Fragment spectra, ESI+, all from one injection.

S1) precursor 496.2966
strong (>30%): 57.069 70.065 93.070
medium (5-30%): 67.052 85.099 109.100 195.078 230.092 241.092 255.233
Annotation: Tentative composition C28H44NNaO3P+. This ion alone may not settle the call. tR 175 s.
Peak assignments: 57.069 C4H9+; 70.065 C4H8N+; 93.070 C7H9+

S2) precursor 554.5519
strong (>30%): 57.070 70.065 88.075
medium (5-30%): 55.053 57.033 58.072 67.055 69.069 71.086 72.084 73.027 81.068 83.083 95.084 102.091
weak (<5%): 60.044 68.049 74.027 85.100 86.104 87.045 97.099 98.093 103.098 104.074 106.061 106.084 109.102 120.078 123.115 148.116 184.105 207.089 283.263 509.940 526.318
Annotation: Tentative composition C35H72NO3+. tR 176 s.
Peak assignments: 55.053 C4H7+; 57.033 C3H5O+; 57.070 C4H9+; 67.055 C5H7+; 69.069 C5H9+; 71.086 C5H11+; 73.027 C3H5O2+; 95.084 C7H11+; 123.115 C9H15+

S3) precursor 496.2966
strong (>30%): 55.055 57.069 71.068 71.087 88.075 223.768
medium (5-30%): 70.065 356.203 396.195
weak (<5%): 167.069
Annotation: Tentative composition C28H44NNaO3P+. This ion alone may not settle the call. tR 175 s.
Peak assignments: 55.055 C4H7+; 57.069 C4H9+; 70.065 C4H8N+; 71.087 C5H11+

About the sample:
Sample origin: Antarctic bacteria
Instrument: Agilent QTOF
Medium: ISP4
Title: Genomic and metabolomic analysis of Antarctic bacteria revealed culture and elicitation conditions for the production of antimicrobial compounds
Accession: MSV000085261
